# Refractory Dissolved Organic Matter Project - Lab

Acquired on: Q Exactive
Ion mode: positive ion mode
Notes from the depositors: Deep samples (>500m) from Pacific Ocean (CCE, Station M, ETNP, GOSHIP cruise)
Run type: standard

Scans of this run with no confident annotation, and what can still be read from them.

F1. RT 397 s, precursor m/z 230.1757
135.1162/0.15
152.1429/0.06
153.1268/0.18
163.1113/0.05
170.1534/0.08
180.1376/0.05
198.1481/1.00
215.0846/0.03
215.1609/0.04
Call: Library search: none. No formula scored well. Losses from the precursor: CH4O to 198.1481. By mass alone: 170.1534 C10H20NO+, 153.1268 C10H17O+, 152.1429 C10H18N+.

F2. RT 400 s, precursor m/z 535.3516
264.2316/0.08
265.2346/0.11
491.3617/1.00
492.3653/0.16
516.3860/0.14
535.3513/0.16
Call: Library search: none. Formula candidates: C33H47N2O4+ (54% of fragment height). Losses from the precursor: CO2 to 491.3617.

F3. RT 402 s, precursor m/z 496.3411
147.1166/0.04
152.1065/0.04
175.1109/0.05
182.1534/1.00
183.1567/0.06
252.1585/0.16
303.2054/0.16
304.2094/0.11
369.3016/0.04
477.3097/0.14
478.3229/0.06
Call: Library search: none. Formula candidates: C31H46NO4+ (57% of fragment height). The first would be C31H45NO4 as [M+H]+. Under C31H46NO4+: peaks explained: 252.1585 C14H22NO3+, 182.1534 C11H20NO+.

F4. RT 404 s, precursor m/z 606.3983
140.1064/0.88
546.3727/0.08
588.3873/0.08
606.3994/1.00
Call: Fragments: 588.3873 C34H54NO7+, 140.1064 C8H14NO+. Ion formula probably C34H56NO8+.

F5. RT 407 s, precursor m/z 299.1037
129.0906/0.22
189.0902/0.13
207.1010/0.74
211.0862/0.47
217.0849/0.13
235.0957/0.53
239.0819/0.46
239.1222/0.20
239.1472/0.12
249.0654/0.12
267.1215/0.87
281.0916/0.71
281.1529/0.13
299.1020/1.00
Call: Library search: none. Formula candidates: C14H20O5P+ (52% of fragment height). The first would be C14H19O5P as [M+H]+. Under C14H20O5P+: main product ions: 281.0916 C14H18O4P+, 239.0819 C12H16O3P+, 189.0902 C12H13O2+, 129.0906 C7H13O2+. Losses from the precursor: H2O to 281.0916, C2H4O2 to 239.0819.

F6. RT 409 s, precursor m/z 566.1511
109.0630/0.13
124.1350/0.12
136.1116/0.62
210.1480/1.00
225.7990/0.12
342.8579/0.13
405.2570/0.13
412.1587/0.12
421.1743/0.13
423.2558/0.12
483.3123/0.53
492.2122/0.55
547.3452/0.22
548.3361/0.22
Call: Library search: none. No formula scored well. By mass alone: 136.1116 C9H14N+.

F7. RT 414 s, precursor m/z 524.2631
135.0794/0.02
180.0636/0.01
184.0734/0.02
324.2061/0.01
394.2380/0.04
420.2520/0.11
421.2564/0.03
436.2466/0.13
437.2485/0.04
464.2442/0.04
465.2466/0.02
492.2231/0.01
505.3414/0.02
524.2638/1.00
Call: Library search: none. No formula scored well.

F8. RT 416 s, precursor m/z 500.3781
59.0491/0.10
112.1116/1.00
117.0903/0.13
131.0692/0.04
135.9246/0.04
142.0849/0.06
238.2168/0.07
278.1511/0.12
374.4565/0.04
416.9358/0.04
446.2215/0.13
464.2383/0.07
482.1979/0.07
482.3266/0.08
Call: Ion formula probably C24H54NO9+. Class: Organooxygen compounds. A better scan would help confirm this.
